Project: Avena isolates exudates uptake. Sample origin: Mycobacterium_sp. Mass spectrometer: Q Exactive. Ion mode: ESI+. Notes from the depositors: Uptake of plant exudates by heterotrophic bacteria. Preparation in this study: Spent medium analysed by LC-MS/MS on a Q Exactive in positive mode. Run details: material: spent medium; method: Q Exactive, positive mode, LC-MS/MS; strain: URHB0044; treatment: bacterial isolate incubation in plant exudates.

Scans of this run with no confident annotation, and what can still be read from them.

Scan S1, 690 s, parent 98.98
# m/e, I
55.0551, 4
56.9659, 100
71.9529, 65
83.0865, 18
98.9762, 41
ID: Reads as inorganic or metal-containing ion.

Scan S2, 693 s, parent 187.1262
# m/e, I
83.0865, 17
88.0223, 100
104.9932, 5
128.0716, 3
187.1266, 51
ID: Low-mass fragments fit 83.0865 C6H11+. Formula: undetermined. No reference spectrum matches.

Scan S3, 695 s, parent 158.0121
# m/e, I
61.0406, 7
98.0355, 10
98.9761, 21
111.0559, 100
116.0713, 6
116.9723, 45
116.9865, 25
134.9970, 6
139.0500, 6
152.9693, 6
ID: Reads as inorganic or metal-containing ion.

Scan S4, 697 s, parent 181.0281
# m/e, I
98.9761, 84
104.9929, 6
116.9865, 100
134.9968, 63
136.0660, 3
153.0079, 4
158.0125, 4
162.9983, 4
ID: Likely calcium adduct ion: CaC6H9N2O2+.

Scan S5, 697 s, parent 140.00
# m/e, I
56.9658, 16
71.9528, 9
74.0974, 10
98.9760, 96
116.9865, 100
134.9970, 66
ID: Reads as inorganic or metal-containing ion.

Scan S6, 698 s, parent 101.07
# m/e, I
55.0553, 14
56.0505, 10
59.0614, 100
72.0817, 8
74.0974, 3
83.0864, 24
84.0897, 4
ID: Low-mass fragments fit 59.0614 C2H7N2+, 56.0505 C3H6N+. Formula: undetermined. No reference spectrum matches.

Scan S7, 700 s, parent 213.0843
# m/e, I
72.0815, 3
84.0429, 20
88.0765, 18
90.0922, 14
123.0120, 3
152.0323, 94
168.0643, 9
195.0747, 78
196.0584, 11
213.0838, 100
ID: Low-mass fragments fit 90.0922 C4H12NO+, 88.0765 C4H10NO+. Formula: undetermined. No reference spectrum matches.

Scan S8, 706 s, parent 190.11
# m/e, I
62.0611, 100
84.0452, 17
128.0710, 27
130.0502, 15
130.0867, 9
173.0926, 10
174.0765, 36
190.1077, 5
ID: Low-mass fragments fit 84.0452 C4H6NO+, 62.0611 C2H8NO+. Possible markers: 84.0452 (glutamate or glutamine fragment). Formula: undetermined. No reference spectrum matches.

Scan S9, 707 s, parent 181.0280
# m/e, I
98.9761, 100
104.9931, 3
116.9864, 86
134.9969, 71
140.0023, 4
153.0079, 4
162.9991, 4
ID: Reads as inorganic or metal-containing ion.

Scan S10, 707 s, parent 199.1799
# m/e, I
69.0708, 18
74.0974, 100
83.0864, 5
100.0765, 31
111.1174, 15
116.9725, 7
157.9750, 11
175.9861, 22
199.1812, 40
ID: Low-mass fragments fit 111.1174 C8H15+, 100.0765 C5H10NO+, 74.0974 C4H12N+, 69.0708 C5H9+. Formula: undetermined. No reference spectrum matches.

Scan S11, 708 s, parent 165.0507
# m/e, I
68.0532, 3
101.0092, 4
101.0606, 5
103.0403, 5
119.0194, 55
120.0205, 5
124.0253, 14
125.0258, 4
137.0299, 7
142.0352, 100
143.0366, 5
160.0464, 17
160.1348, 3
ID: Likely magnesium adduct ion: MgC6H9N2O2+.

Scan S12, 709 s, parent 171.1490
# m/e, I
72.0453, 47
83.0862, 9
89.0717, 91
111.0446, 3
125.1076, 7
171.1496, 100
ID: Low-mass fragments fit 125.1076 C7H13N2+, 89.0717 C3H9N2O+, 83.0862 C6H11+, 72.0453 C3H6NO+. Formula: undetermined. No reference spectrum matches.

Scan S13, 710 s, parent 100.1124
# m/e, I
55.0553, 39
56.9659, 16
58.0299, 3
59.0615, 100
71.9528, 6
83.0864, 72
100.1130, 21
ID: Low-mass fragments fit 83.0864 C6H11+, 55.0553 C4H7+. Formula: undetermined. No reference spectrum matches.

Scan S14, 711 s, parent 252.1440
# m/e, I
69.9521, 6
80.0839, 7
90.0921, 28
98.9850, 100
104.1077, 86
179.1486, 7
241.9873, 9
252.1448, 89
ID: Low-mass fragments fit 104.1077 C5H14NO+, 90.0921 C4H12NO+. Possible markers: 104.1077 (choline). Formula: undetermined. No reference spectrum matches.

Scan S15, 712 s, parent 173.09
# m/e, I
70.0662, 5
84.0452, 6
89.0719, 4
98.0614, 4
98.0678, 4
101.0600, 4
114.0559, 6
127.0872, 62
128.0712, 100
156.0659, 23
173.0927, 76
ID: Formula: undetermined. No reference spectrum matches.

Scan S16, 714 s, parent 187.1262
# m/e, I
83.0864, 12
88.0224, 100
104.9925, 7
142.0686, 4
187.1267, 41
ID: Low-mass fragments fit 83.0864 C6H11+. Formula: undetermined. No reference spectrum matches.

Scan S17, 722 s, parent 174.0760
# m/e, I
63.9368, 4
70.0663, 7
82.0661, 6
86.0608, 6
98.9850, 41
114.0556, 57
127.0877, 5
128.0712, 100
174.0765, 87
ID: Low-mass fragments fit 114.0556 C5H8NO2+, 86.0608 C4H8NO+, 82.0661 C5H8N+, 70.0663 C4H8N+. Formula: undetermined. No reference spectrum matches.

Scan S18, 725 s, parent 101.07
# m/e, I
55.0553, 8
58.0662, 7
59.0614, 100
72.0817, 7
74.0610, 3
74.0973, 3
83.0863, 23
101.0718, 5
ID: Low-mass fragments fit 59.0614 C2H7N2+. Formula: undetermined. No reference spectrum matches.

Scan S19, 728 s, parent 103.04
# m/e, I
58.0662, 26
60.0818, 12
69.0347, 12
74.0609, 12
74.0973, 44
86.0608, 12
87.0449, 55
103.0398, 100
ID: Low-mass fragments fit 87.0449 C4H7O2+. Formula: undetermined. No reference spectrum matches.
